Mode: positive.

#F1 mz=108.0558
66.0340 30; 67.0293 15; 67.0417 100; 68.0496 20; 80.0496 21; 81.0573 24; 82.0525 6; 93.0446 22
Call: C5H6N3+; most likely C5H5N3 as [M+H]+. No structure assigned. (p = 0.83) The spectrum may be mixed. Retention time: 17.1 min. CE 40.
Assigned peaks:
  66.0340 C4H4N+ (loss of CH2N2)
  67.0293 C3H3N2+ (loss of C2H3N)
  68.0496 C4H6N+ (loss of CN2)

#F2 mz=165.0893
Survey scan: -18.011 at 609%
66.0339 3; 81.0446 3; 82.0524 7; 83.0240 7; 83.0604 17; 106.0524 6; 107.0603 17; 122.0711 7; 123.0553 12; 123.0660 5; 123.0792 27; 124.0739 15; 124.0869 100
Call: Losses from the precursor: C2H2O to 123.0792. Retention time: 17.1 min. CE 40.

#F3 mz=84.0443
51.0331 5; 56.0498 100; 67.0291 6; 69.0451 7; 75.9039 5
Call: C4H6NO+; most likely C4H5NO as [M+H]+. No structure assigned. (p = 0.81) The spectrum may be mixed. Retention time: 17.1 min. CE 40.
Assigned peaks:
  56.0498 C3H6N+ (loss of CO)

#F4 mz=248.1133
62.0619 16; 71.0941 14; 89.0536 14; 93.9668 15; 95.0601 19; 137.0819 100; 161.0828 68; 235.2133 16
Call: Unknown. Retention time: 17.1 min. CE 40.

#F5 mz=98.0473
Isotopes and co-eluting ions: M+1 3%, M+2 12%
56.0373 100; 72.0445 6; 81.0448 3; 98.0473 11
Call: Losses from the precursor: C2H2O to 56.0373. Retention time: 17.1 min. CE 40.

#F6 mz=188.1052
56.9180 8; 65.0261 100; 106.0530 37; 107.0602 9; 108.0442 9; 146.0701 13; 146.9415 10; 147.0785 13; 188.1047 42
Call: No annotation. Retention time: 17.2 min. CE 40.

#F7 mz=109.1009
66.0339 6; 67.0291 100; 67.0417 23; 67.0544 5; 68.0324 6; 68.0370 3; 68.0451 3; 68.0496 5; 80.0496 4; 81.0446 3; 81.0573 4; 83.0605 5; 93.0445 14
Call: Ion formula C8H13+; adduct and structure open. Another ion of the same compound would help confirm this. Some main peaks are unassigned, so the spectrum may be mixed. The spectrum may be mixed. Retention time: 17.2 min. CE 40.

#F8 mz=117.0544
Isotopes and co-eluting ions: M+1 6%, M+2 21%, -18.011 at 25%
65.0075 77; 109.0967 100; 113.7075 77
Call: Ion formula C5H9O3+; adduct and structure open. This scan alone may not settle the call. Some main peaks are unassigned, so the spectrum may be mixed. Retention time: 17.3 min. CE 40.

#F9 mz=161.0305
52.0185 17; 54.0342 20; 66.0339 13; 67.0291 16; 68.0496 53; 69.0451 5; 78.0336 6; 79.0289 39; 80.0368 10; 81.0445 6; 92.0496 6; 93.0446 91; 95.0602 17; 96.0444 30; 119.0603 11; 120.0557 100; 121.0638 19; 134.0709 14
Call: Not annotated. The spectrum may be mixed. Retention time: 17.3 min. CE 40.

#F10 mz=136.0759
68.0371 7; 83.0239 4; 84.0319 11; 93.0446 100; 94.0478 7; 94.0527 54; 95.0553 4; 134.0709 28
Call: Unknown. The spectrum may be mixed. Retention time: 17.3 min. CE 40.

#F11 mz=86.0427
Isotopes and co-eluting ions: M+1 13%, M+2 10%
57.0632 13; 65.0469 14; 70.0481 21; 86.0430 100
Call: Ion formula C3H5N2O+; adduct and structure open. What was isolated is the M+1 isotope of that ion. Retention time: 17.3 min. CE 40.

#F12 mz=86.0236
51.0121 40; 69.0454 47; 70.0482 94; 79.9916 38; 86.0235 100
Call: Best ion formula, uncertain: C3H4NO2+. The spectrum may be mixed. Retention time: 17.3 min. CE 40.

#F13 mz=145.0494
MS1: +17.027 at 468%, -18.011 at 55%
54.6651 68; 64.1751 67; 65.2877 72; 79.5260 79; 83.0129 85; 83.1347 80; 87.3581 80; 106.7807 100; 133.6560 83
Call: Ion formula C6H9O4+; adduct and structure open. This scan alone may not settle the call. Some main peaks are unassigned, so the spectrum may be mixed. Retention time: 17.4 min. CE 40.

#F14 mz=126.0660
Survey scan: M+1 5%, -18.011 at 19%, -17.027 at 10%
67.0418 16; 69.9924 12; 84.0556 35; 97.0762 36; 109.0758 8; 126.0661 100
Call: C5H8N3O+; most likely C5H7N3O as [M+H]+. No structure assigned. Retention time: 17.5 min. CE 40.

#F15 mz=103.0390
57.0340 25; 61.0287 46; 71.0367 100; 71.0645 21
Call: Best ion formula, uncertain: C4H7O3+. Some main peaks are unassigned, so the spectrum may be mixed. Retention time: 17.5 min. CE 40.

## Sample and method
Organism: Canis lupus familiaris
Acquired on: Thermo Q Exactive Orbitrap
Material: serum
Run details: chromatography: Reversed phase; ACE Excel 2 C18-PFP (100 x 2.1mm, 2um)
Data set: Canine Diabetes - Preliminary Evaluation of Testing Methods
